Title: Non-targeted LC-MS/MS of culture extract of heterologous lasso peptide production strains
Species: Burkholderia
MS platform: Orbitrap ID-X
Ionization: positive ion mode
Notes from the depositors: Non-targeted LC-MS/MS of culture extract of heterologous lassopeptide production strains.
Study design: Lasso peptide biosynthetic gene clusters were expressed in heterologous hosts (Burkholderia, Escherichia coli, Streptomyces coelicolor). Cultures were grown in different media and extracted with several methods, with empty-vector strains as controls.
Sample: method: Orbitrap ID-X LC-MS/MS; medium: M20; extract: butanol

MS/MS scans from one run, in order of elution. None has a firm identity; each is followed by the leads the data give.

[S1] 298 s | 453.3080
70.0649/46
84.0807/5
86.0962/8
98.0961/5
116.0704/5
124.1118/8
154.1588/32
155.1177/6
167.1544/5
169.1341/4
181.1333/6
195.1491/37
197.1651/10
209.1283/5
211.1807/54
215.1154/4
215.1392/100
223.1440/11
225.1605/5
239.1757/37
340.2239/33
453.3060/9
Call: C23H41N4O5+; most likely C23H40N4O5 as [M+H]+. No structure assigned.
Fragment ions: 453.3060: C23H41N4O5+ (precursor); 340.2239: C17H30N3O4+; 239.1757: C13H23N2O2+; 225.1605: C12H21N2O2+; 223.1440: C12H19N2O2+; 215.1392: C10H19N2O3+; 211.1807: C12H23N2O+; 209.1283: C11H17N2O2+; 197.1651: C11H21N2O+; 195.1491: C11H19N2O+; 181.1333: C10H17N2O+; 169.1341: C9H17N2O+; 167.1544: C10H19N2+; 155.1177: C8H15N2O+; 154.1588: C10H20N+; 124.1118: C8H14N+; 116.0704: C5H10NO2+; 98.0961: C6H12N+; 86.0962: C5H12N+; 84.0807: C5H10N+; 70.0649: C4H8N+

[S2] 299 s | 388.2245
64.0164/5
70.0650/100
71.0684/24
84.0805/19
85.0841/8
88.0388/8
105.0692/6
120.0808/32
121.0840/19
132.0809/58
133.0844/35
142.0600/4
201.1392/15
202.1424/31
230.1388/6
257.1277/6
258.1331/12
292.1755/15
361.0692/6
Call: Best ion formula, uncertain: C21H30N3O4+. Class: Carboxylic acids and derivatives. A better scan would help confirm this.
Fragment ions: 257.1277: C15H17N2O2+; 230.1388: C11H20NO4+; 201.1392: C13H17N2+; 132.0809: C9H10N+; 120.0808: C8H10N+; 105.0692: C8H9+; 88.0388: C3H6NO2+; 84.0805: C5H10N+; 70.0650: C4H8N+

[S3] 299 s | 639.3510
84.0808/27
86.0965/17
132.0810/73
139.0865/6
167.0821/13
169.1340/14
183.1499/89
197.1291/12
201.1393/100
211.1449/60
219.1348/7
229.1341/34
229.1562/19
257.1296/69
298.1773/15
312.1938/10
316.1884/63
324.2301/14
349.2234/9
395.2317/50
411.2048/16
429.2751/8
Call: C33H47N6O7+; most likely C33H46N6O7 as [M+H]+. No structure assigned. A better scan would help confirm this.
Fragment ions: 257.1296: C15H17N2O2+; 229.1341: C14H17N2O+; 211.1449: C11H19N2O2+; 201.1393: C13H17N2+; 197.1291: C10H17N2O2+; 183.1499: C10H19N2O+; 169.1340: C9H17N2O+; 167.0821: C8H11N2O2+; 139.0865: C7H11N2O+; 132.0810: C9H10N+; 86.0965: C5H12N+; 84.0808: C5H10N+

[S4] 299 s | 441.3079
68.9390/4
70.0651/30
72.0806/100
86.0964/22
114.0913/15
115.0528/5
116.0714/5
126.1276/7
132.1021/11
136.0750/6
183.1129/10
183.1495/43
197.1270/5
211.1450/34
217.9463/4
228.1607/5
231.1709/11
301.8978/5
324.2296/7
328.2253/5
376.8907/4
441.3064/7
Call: Best ion formula, uncertain: C22H41N4O5+.
Fragment ions: 441.3064: C22H41N4O5+ (precursor); 231.1709: C11H23N2O3+; 211.1450: C11H19N2O2+; 183.1495: C10H19N2O+; 183.1129: C9H15N2O2+; 136.0750: C8H10NO+; 132.1021: C6H14NO2+; 126.1276: C8H16N+; 116.0714: C5H10NO2+; 114.0913: C6H12NO+; 86.0964: C5H12N+; 72.0806: C4H10N+; 70.0651: C4H8N+

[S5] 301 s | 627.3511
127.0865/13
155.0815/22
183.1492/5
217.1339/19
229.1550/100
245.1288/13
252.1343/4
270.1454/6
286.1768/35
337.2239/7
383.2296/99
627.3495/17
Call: Likely Isoleucine, L-prolyl-phenylalanyl-prolylglycyl-prolyl-, CCC(C)C(NC(=O)C1CCCN1C(=O)CNC(=O)C1CCCN1C(=O)C(Cc1ccccc1)NC(=O)C1CCCN1)C(=O)O or a close isomer (C32H46N6O7, [M+H]+).
Fragment ions: 627.3495: C32H47N6O7+ (precursor); 383.2296: C18H31N4O5+; 337.2239: C17H29N4O3+; 286.1768: C13H24N3O4+; 270.1454: C12H20N3O4+; 252.1343: C12H18N3O3+; 245.1288: C14H17N2O2+; 229.1550: C11H21N2O3+; 217.1339: C13H17N2O+; 183.1492: C10H19N2O+; 155.0815: C7H11N2O2+; 127.0865: C6H11N2O+
Ranked candidates for C32H46N6O7 [M+H]+: 72% Isoleucine, L-prolyl-phenylalanyl-prolylglycyl-prolyl-, CCC(C)C(NC(=O)C1CCCN1C(=O)CNC(=O)C1CCCN1C(=O)C(Cc1ccccc1)NC(=O)C1CCCN1)C(=O)O; 3% CC(C)CC(NC(=O)C1CCCN1C(=O)CNC(=O)C1CCCN1C(=O)C(Cc1ccccc1)NC(=O)C1CCCN1)C(=O)O (in silico); 25% none of these

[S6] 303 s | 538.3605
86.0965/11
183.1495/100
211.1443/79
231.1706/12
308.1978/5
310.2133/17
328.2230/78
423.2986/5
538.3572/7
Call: C27H48N5O6+; most likely C27H47N5O6 as [M+H]+. No structure assigned. A better scan would help confirm this.
Fragment ions: 538.3572: C27H48N5O6+ (precursor); 328.2230: C16H30N3O4+; 310.2133: C16H28N3O3+; 308.1978: C16H26N3O3+; 231.1706: C11H23N2O3+; 211.1443: C11H19N2O2+; 183.1495: C10H19N2O+; 86.0965: C5H12N+

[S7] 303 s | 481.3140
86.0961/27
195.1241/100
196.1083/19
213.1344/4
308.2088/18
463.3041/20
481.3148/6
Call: Best ion formula, uncertain: C23H41N6O5+. This ion alone may not settle the call.
Fragment ions: 481.3148: C23H41N6O5+ (precursor); 463.3041: C23H39N6O4+ (H2O lost); 308.2088: C15H26N5O2+; 213.1344: C9H17N4O2+; 196.1083: C9H14N3O2+; 195.1241: C9H15N4O+; 86.0961: C5H12N+

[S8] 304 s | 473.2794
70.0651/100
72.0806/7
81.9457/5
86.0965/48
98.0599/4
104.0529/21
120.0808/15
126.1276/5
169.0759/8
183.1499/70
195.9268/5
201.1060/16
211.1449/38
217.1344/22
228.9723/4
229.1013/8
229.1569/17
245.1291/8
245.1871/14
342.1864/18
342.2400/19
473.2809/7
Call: C25H37N4O5+; most likely C25H36N4O5 as [M+H]+. No structure assigned. A better scan would help confirm this.
Fragment ions: 473.2809: C25H37N4O5+ (precursor); 342.1864: C24H24NO+; 245.1871: C12H25N2O3+; 245.1291: C14H17N2O2+; 229.1569: C14H19N3+•; 229.1013: C18H13+; 217.1344: C13H17N2O+; 211.1449: C11H19N2O2+; 183.1499: C10H19N2O+; 169.0759: C11H9N2+; 126.1276: C8H16N+; 120.0808: C8H10N+; 98.0599: C5H8NO+; 86.0965: C5H12N+; 72.0806: C4H10N+; 70.0651: C4H8N+

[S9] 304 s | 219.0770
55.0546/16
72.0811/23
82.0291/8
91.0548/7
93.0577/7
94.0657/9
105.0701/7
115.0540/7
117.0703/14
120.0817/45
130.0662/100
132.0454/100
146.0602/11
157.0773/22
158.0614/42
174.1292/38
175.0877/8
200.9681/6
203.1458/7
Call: Best ion formula, uncertain: C11H11N2O3+. The call may need more than this one scan.

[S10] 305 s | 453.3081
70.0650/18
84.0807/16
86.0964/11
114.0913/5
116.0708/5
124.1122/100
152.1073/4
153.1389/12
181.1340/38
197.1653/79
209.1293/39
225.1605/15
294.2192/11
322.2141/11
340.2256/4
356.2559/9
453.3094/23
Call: C23H41N4O5+; most likely C23H40N4O5 as [M+H]+. No structure assigned. Class: Carboxylic acids and derivatives.
Fragment ions: 453.3094: C23H41N4O5+ (precursor); 294.2192: C18H30O3+•; 225.1605: C12H21N2O2+; 209.1293: C11H17N2O2+; 197.1653: C11H21N2O+; 181.1340: C10H17N2O+; 153.1389: C9H17N2+; 152.1073: C9H14NO+; 124.1122: C8H14N+; 116.0708: C5H10NO2+; 114.0913: C6H12NO+; 86.0964: C5H12N+; 84.0807: C5H10N+; 70.0650: C4H8N+

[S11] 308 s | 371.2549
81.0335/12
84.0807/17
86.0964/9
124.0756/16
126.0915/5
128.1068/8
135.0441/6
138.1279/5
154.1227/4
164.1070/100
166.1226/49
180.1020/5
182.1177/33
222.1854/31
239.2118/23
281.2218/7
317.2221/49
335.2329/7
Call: C19H35N2O5+; most likely C19H34N2O5 as [M+H]+. No structure assigned.
Fragment ions: 335.2329: C19H31N2O3+ (2 H2O lost); 317.2221: C19H29N2O2+ (3 H2O lost); 281.2218: C16H29N2O2+ (C3H6O3 lost); 239.2118: C14H27N2O+; 222.1854: C14H24NO+; 182.1177: C10H16NO2+; 180.1020: C10H14NO2+; 166.1226: C10H16NO+; 164.1070: C10H14NO+; 154.1227: C9H16NO+; 138.1279: C9H16N+; 135.0441: C8H7O2+; 128.1068: C7H14NO+; 126.0915: C7H12NO+; 124.0756: C7H10NO+; 86.0964: C5H12N+; 84.0807: C5H10N+; 81.0335: C5H5O+

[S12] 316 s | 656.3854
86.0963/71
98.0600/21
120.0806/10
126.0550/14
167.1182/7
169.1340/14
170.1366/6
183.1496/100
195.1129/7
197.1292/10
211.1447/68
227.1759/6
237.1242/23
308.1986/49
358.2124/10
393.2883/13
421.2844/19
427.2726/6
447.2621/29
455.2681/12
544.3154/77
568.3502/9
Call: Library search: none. Formula: undetermined. Fragments with one fitting formula: 169.1340 C9H17N2O+, 167.1182 C9H15N2O+, 126.0550 C6H8NO2+, 120.0806 C8H10N+, 98.0600 C5H8NO+, 86.0963 C5H12N+.

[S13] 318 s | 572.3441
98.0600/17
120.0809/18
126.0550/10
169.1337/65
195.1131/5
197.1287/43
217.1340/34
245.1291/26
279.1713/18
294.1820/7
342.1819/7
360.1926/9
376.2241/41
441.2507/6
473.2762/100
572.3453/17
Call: Tentatively CC(C)CC(NC(=O)C(Cc1ccccc1)NC(=O)C1CCCN1C(=O)C1CCCN1C(=O)C(N)C(C)C)C(=O)O or a related isomer (C30H45N5O6, [M+H]+). Class: Polypeptides.
Fragment ions: 572.3453: C30H46N5O6+ (precursor); 473.2762: C25H37N4O5+ (C5H9NO lost); 441.2507: C24H33N4O4+; 376.2241: C20H30N3O4+; 360.1926: C19H26N3O4+; 342.1819: C19H24N3O3+; 294.1820: C15H24N3O3+; 279.1713: C15H23N2O3+; 245.1291: C14H17N2O2+; 217.1340: C13H17N2O+; 197.1287: C10H17N2O2+; 195.1131: C10H15N2O2+; 169.1337: C9H17N2O+; 126.0550: C6H8NO2+; 120.0809: C8H10N+; 98.0600: C5H8NO+
Ranked candidates for C30H45N5O6 [M+H]+: 57% CC(C)CC(NC(=O)C(Cc1ccccc1)NC(=O)C1CCCN1C(=O)C1CCCN1C(=O)C(N)C(C)C)C(=O)O; 5% CCC(C)C(NC(=O)C(Cc1ccccc1)NC(=O)C1CCCN1C(=O)C1CCCN1C(=O)C(N)C(C)C)C(=O)O (in silico); 38% none of these

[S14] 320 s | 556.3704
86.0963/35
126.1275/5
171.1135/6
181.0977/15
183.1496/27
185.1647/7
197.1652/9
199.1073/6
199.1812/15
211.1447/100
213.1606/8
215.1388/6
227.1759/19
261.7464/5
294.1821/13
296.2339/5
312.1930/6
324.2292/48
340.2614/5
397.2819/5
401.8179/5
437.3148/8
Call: Best ion formula, uncertain: C27H50N5O7+. A better scan would help confirm this.
Fragment ions: 397.2819: C20H37N4O4+; 324.2292: C17H30N3O3+; 296.2339: C16H30N3O2+; 294.1821: C15H24N3O3+; 227.1759: C12H23N2O2+; 215.1388: C10H19N2O3+; 213.1606: C11H21N2O2+; 211.1447: C11H19N2O2+; 199.1812: C11H23N2O+; 199.1073: C9H15N2O3+; 197.1652: C11H21N2O+; 185.1647: C10H21N2O+; 183.1496: C10H19N2O+; 181.0977: C9H13N2O2+; 171.1135: C8H15N2O2+; 126.1275: C8H16N+; 86.0963: C5H12N+

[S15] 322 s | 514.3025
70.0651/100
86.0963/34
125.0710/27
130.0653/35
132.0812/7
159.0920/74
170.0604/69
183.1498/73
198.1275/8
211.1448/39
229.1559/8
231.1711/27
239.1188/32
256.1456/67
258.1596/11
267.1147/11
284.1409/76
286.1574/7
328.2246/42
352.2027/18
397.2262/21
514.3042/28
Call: Best ion formula, uncertain: C27H40N5O5+.
Fragment ions: 514.3042: C27H40N5O5+ (precursor); 352.2027: C21H26N3O2+; 284.1409: C18H20O3+•; 258.1596: C15H20N3O+; 239.1188: C15H15N2O+; 231.1711: C11H23N2O3+; 211.1448: C11H19N2O2+; 198.1275: C14H16N+; 183.1498: C10H19N2O+; 170.0604: C11H8NO+; 159.0920: C10H11N2+; 132.0812: C9H10N+; 130.0653: C9H8N+; 125.0710: C6H9N2O+; 86.0963: C5H12N+; 70.0651: C4H8N+

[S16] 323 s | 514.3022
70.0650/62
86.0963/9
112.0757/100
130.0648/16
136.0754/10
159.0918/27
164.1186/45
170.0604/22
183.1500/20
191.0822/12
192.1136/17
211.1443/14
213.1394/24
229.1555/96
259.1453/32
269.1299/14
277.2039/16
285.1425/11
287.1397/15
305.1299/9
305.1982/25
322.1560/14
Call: C27H40N5O5+; most likely C27H39N5O5 as [M+H]+. No structure assigned. A better scan would help confirm this.
Fragment ions: 322.1560: C19H20N3O2+; 305.1982: C16H25N4O2+; 287.1397: C16H19N2O3+; 285.1425: C11H19N5O4+•; 277.2039: C17H27NO2+•; 259.1453: C15H19N2O2+; 229.1555: C11H21N2O3+; 213.1394: C14H17N2+; 211.1443: C11H19N2O2+; 192.1136: C10H14N3O+; 191.0822: C10H11N2O2+; 183.1500: C10H19N2O+; 170.0604: C11H8NO+; 164.1186: C9H14N3+; 159.0918: C10H11N2+; 136.0754: C8H10NO+; 130.0648: C9H8N+; 112.0757: C6H10NO+; 86.0963: C5H12N+; 70.0650: C4H8N+

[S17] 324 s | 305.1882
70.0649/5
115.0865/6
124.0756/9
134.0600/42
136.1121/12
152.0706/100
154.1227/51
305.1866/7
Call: C17H25N2O3+; most likely C17H24N2O3 as [M+H]+. No structure assigned.
Fragment ions: 305.1866: C17H25N2O3+ (precursor); 154.1227: C9H16NO+; 152.0706: C8H10NO2+; 136.1121: C9H14N+; 134.0600: C8H8NO+; 124.0756: C7H10NO+; 115.0865: C5H11N2O+; 70.0649: C4H8N+

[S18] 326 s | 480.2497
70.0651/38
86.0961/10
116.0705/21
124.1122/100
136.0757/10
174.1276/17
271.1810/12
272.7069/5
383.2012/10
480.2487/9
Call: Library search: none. Candidate ion formulas, none certain: C27H34N3O5+ 0.33. Fragments with one fitting formula: 174.1276 C12H16N+, 136.0757 C8H10NO+, 124.1122 C8H14N+, 116.0705 C5H10NO2+, 86.0961 C5H12N+, 70.0651 C4H8N+.

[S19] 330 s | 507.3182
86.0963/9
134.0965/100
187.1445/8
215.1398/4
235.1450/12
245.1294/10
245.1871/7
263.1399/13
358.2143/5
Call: C26H43N4O6+; most likely C26H42N4O6 as [M+H]+. No structure assigned.
Fragment ions: 263.1399: C14H19N2O3+; 245.1871: C12H25N2O3+; 245.1294: C14H17N2O2+; 235.1450: C13H19N2O2+; 215.1398: C10H19N2O3+; 187.1445: C9H19N2O2+; 134.0965: C9H12N+; 86.0963: C5H12N+

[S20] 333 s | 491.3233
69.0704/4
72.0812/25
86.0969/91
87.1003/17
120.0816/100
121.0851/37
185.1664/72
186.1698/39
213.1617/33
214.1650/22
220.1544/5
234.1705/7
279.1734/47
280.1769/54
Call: C26H43N4O5+; most likely C26H42N4O5 as [M+H]+. No structure assigned. A better scan would help confirm this.
Fragment ions: 280.1769: C15H24N2O3+•; 234.1705: C11H24NO4+; 220.1544: C10H22NO4+; 120.0816: C8H10N+; 86.0969: C5H12N+; 72.0812: C4H10N+; 69.0704: C5H9+

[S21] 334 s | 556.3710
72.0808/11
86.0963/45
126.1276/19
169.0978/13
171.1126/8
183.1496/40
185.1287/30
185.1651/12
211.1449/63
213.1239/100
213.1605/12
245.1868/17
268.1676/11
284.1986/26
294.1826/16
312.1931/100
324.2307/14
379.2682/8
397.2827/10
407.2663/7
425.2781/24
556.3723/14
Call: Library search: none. Formula: undetermined. Fragments with one fitting formula: 126.1276 C8H16N+, 86.0963 C5H12N+, 72.0808 C4H10N+.

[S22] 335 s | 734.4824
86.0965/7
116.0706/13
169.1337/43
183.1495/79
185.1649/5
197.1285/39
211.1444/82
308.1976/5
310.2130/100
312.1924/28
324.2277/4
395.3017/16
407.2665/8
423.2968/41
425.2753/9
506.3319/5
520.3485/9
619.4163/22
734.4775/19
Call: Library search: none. Formula: undetermined. Fragments with one fitting formula: 169.1337 C9H17N2O+, 116.0706 C5H10NO2+, 86.0965 C5H12N+.
